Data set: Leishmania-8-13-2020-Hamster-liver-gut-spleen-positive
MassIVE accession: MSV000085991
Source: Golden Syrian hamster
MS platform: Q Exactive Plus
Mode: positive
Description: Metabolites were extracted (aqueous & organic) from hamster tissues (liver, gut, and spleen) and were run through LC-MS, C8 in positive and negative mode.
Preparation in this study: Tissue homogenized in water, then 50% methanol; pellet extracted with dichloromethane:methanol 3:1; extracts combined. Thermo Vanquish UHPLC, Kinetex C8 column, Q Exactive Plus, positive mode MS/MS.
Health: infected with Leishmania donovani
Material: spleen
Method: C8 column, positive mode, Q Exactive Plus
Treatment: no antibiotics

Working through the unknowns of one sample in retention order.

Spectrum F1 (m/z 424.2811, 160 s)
> 104.107; 100 <C5H14NO+>
> 424.282; 31 <precursor>
> 86.097; 28 <C5H12N+>
> 184.073; 18 <C5H15NO4P+>
> 125.000; 17 <C2H6O4P+>
> 60.081; 10 <C3H10N+>
> 71.074; 3
ID: A weak lead: LPC O-12:1, C20H42NO6P, [M+H]+.

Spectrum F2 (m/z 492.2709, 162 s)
> 351.252; 100 <C21H35O4+>
> 431.219; 40 <C21H36O7P+ (loss of C2H7NO)>
> 277.216; 34 <C18H29O2+>
> 67.055; 22 <C5H7+>
> 81.070; 21 <C6H9+>
> 492.271; 18 <precursor>
> 79.055; 17 <C6H7+>
> 93.070; 16 <C7H9+>
> 151.111; 15 <C10H15O+>
> 81.034; 14 <C5H5O+>
> 69.070; 12 <C5H9+>
> 107.086; 12 <C8H11+>
> 449.229; 12 <C21H38O8P+ (loss of C2H5N)>
> 95.049; 12 <C6H7O+>
> 91.055; 11 <C7H7+>
> 95.086; 10 <C7H11+>
> 179.143; 10 <C12H19O+>
> 98.984; 9 <H4O4P+>
> 71.086; 9 <C5H11+>
> 105.070; 8 <C8H9+>
> 109.101; 8 <C8H13+>
> 55.055; 8 <C4H7+>
> 161.132; 8 <C12H17+>
> 133.101; 8 <C10H13+>
> 62.061; 6 <C2H8NO+>
> 147.117; 6 <C11H15+>
> 153.091; 6 <C9H13O2+>
> 121.101; 6 <C9H13+>
ID: Best ion formula, uncertain: C23H43NO8P+. Class: Glycerophospholipids.

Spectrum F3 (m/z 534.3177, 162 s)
> 184.073; 100 <C5H15NO4P+>
> 104.107; 58 <C5H14NO+>
> 86.097; 43 <C5H12N+>
> 534.319; 33 <precursor>
> 125.000; 24 <C2H6O4P+>
> 60.081; 12 <C3H10N+>
> 71.073; 4
> 98.985; 4
ID: Likely the lipid PC 18:2 (C26H48NO8P, [M+H]+).

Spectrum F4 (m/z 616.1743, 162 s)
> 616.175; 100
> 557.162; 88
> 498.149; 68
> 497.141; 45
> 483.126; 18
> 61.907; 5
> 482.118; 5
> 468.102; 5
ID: Formula candidates: C40H26NO6+ (score 0.08, explains 93%).

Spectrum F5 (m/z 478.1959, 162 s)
> 337.273; 100
> 478.196; 99 <precursor>
> 460.186; 41 <C26H26N3O5+ (loss of H2O)>
> 450.202; 30 <C25H28N3O5+ (loss of CO)>
> 297.123; 29 <C14H19NO6+•>
> 81.070; 24 <C6H9+>
> 67.055; 20 <C5H7+>
> 62.061; 19 <C2H8NO+>
> 95.086; 19 <C7H11+>
> 476.070; 16
> 93.070; 14 <C7H9+>
> 184.073; 13 <C9H12O4+•>
> 55.055; 12 <C4H7+>
> 390.182; 10 <C23H24N3O3+ (loss of C3H4O3)>
> 343.127; 10
> 79.055; 10 <C6H7+>
> 98.985; 10
> 69.071; 10 <C5H9+>
> 83.086; 9 <C6H11+>
> 91.055; 9 <C7H7+>
> 269.127; 9
> 306.278; 9
> 86.097; 9 <C5H12N+>
> 70.066; 9 <C4H8N+>
> 84.081; 8 <C5H10N+>
> 460.282; 8
> 462.058; 8
> 110.072; 7 <C5H8N3+>
ID: Ion formula C26H28N3O6+; adduct and structure open. A better scan would help confirm this.

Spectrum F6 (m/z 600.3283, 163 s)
> 184.073; 100 <C5H15NO4P+>
> 104.107; 77 <C5H14NO+>
> 86.097; 67 <C5H12N+>
> 125.000; 28 <C2H6O4P+>
> 600.330; 21 <precursor>
> 70.066; 19 <C4H8N+>
> 60.081; 15 <C3H10N+>
> 110.071; 13
> 84.081; 13 <C5H10N+>
> 72.081; 10 <C4H10N+>
> 120.081; 6 <C8H10N+>
> 71.074; 6
> 582.320; 6 <C30H49NO8P+ (loss of H2O)>
> 129.102; 5
> 240.099; 5 <C8H19NO5P+>
> 98.985; 5 <H4O4P+>
> 56.050; 4 <C3H6N+>
> 69.970; 3
> 91.055; 3
> 84.045; 3
ID: Likely formula C30H50NO9P ([M+H]+, ion C30H51NO9P+). Class: Glycerophospholipids.

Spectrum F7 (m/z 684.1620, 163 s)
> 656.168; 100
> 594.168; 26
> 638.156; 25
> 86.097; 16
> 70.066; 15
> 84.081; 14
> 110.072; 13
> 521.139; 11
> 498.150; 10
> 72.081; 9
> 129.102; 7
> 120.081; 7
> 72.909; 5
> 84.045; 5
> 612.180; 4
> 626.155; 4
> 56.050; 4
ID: Mass differences fit CO to 656.168. Low-mass fragments fit 120.081 C8H10N+, 110.072 C5H8N3+, 86.097 C5H12N+, 84.081 C5H10N+, 72.081 C4H10N+, 70.066 C4H8N+. Possible markers: 70.066 (proline immonium).

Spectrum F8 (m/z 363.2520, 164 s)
> 101.060; 100 <C5H9O2+>
> 71.086; 96 <C5H11+>
> 91.055; 91 <C7H7+>
> 327.230; 87
> 129.055; 77 <C6H9O3+>
> 105.070; 70 <C8H9+>
> 67.055; 66 <C5H7+>
> 203.143; 65 <C14H19O+>
> 81.070; 65 <C6H9+>
> 95.086; 58 <C7H11+>
> 345.242; 58 <C22H33O3+ (loss of H2O)>
> 99.081; 57 <C6H11O+>
> 79.055; 56 <C6H7+>
> 93.070; 56 <C7H9+>
> 117.070; 48 <C9H9+>
> 345.205; 46
> 313.179; 45
> 119.086; 41 <C9H11+>
> 129.069; 40 <C10H9+>
> 131.085; 40 <C10H11+>
> 133.065; 40 <C9H9O+>
> 107.049; 39 <C7H7O+>
> 201.127; 38 <C14H17O+>
> 215.107; 38
> 145.065; 35 <C10H9O+>
> 55.055; 35 <C4H7+>
> 59.050; 35 <C3H7O+>
> 189.127; 34 <C13H17O+>
ID: Ion formula C22H35O4+; adduct and structure open. A better scan would help confirm this.

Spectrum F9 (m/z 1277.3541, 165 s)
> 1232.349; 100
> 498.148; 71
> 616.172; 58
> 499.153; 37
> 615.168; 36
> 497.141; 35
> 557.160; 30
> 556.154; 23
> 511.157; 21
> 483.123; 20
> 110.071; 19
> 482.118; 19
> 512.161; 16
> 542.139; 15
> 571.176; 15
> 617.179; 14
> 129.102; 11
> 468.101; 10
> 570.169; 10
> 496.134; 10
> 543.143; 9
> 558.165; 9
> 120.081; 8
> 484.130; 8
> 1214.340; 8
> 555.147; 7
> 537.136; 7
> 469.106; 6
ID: Low-mass fragments fit 120.081 C8H10N+, 110.071 C5H8N3+. Possible markers: 110.071 (histidine immonium).

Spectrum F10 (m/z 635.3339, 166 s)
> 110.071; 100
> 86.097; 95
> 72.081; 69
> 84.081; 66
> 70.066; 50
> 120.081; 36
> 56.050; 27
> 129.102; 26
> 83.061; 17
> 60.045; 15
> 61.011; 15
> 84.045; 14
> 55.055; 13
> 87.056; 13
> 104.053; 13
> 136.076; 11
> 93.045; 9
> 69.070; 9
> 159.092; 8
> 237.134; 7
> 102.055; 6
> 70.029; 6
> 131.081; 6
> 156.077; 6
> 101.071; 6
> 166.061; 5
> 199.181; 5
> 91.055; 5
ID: Low-mass fragments fit 159.092 C10H11N2+, 156.077 C6H10N3O2+, 131.081 C5H11N2O2+, 120.081 C8H10N+, 110.071 C5H8N3+, 102.055 C4H8NO2+, 101.071 C4H9N2O+, 93.045 C5H5N2+, 87.056 C3H7N2O+, 86.097 C5H12N+, 84.081 C5H10N+, 84.045 C4H6NO+, 83.061 C4H7N2+, 72.081 C4H10N+, 70.066 C4H8N+, 70.029 C3H4NO+, 69.070 C5H9+, 60.045 C2H6NO+, 56.050 C3H6N+, 55.055 C4H7+. Possible markers: 120.081 (phenylalanine immonium), 110.071 (histidine immonium), 84.081 (lysine or pipecolate immonium).

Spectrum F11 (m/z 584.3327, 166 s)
> 184.073; 100 <C5H15NO4P+>
> 104.107; 64 <C5H14NO+>
> 86.097; 51 <C5H12N+>
> 125.000; 29 <C2H6O4P+>
> 584.335; 15 <precursor>
> 60.081; 14 <C3H10N+>
> 566.324; 10 <C30H49NO7P+ (loss of H2O)>
> 110.072; 9
> 71.074; 7
> 98.985; 5 <H4O4P+>
> 70.066; 4 <C4H8N+>
> 84.081; 4 <C5H10N+>
ID: A weak lead: LPC 22:6;O, C30H50NO8P, [M+H]+.

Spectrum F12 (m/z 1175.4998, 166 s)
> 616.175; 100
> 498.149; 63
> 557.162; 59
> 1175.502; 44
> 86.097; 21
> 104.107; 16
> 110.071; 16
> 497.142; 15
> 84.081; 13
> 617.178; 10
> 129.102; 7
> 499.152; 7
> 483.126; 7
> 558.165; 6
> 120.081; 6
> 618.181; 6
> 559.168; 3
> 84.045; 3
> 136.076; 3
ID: Low-mass fragments fit 120.081 C8H10N+, 110.071 C5H8N3+, 104.107 C5H14NO+, 86.097 C5H12N+, 84.081 C5H10N+. Possible markers: 110.071 (histidine immonium), 104.107 (choline).

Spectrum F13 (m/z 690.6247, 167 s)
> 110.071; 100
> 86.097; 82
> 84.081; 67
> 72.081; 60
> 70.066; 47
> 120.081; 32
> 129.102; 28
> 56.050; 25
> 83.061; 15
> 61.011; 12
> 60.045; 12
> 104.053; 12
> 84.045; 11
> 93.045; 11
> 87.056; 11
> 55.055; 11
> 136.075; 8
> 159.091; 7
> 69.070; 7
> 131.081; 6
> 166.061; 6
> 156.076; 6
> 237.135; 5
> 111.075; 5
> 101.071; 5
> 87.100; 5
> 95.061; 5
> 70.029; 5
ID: Low-mass fragments fit 159.091 C10H11N2+, 156.076 C6H10N3O2+, 131.081 C5H11N2O2+, 120.081 C8H10N+, 110.071 C5H8N3+, 101.071 C4H9N2O+, 95.061 C5H7N2+, 93.045 C5H5N2+, 87.056 C3H7N2O+, 86.097 C5H12N+, 84.081 C5H10N+, 84.045 C4H6NO+, 83.061 C4H7N2+, 72.081 C4H10N+, 70.066 C4H8N+, 70.029 C3H4NO+, 69.070 C5H9+, 60.045 C2H6NO+, 56.050 C3H6N+, 55.055 C4H7+. Possible markers: 120.081 (phenylalanine immonium), 110.071 (histidine immonium), 86.097 (leucine or isoleucine immonium).

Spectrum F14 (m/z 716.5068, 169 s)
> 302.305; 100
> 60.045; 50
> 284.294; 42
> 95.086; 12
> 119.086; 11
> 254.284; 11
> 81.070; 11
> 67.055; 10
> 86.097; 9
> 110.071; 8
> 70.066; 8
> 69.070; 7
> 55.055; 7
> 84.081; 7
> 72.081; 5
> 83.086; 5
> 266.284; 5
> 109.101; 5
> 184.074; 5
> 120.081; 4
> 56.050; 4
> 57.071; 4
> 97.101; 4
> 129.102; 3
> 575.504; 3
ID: Formula candidates: C42H70NO8+ (score 0.80, explains 96%). Top candidate: [M+H]+ of C42H69NO8. If C42H70NO8+: assigned ions: 302.305 C18H40NO2+, 284.294 C18H38NO+, 266.284 C18H36N+, 254.284 C17H36N+, 120.081 C8H10N+, 119.086 C9H11+, 109.101 C8H13+, 95.086 C7H11+, 86.097 C5H12N+, 84.081 C5H10N+, 83.086 C6H11+, 81.070 C6H9+, 72.081 C4H10N+, 70.066 C4H8N+, 69.070 C5H9+, 67.055 C5H7+, 60.045 C2H6NO+, 55.055 C4H7+.

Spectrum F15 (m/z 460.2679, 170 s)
> 119.086; 100 <C9H11+>
> 135.080; 20 <C9H11O+>
> 107.086; 11 <C8H11+>
> 415.211; 10 <C24H31O6+ (loss of C2H7N)>
> 281.138; 5 <C15H21O5+>
> 69.034; 4 <C4H5O+>
> 91.055; 3
ID: Best ion formula, uncertain: C26H38NO6+. This ion alone may not settle the call.

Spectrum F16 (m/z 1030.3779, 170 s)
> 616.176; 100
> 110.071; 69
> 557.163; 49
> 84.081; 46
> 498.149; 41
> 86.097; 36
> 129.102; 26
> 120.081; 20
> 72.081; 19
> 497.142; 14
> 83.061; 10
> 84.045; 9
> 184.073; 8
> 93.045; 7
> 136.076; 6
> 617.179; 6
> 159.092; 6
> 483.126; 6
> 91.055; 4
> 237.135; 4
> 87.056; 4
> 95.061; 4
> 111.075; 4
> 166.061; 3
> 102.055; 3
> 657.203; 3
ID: Low-mass fragments fit 159.092 C10H11N2+, 120.081 C8H10N+, 110.071 C5H8N3+, 93.045 C5H5N2+, 86.097 C5H12N+, 84.081 C5H10N+, 84.045 C4H6NO+, 83.061 C4H7N2+, 72.081 C4H10N+. Possible markers: 120.081 (phenylalanine immonium), 110.071 (histidine immonium), 84.081 (lysine or pipecolate immonium).

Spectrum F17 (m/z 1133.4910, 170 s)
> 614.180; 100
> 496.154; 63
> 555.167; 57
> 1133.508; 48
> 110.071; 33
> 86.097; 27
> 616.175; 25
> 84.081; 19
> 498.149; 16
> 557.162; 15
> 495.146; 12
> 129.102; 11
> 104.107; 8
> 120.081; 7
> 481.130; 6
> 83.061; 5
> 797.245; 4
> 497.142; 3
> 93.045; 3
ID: Low-mass fragments fit 120.081 C8H10N+, 110.071 C5H8N3+, 104.107 C5H14NO+, 86.097 C5H12N+, 84.081 C5H10N+. Possible markers: 110.071 (histidine immonium), 84.081 (lysine or pipecolate immonium).

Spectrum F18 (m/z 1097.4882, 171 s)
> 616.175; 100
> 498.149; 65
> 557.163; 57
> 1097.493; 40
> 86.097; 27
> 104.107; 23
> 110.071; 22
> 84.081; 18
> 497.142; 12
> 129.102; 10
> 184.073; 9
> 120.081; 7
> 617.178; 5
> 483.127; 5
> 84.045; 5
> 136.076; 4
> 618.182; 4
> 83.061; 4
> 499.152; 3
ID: Low-mass fragments fit 120.081 C8H10N+, 110.071 C5H8N3+, 104.107 C5H14NO+, 86.097 C5H12N+, 84.081 C5H10N+. Possible markers: 110.071 (histidine immonium), 104.107 (choline), 84.081 (lysine or pipecolate immonium).

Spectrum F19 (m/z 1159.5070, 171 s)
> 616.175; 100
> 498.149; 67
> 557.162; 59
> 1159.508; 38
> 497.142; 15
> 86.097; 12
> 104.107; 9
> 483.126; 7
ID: Low-mass fragments fit 104.107 C5H14NO+, 86.097 C5H12N+.
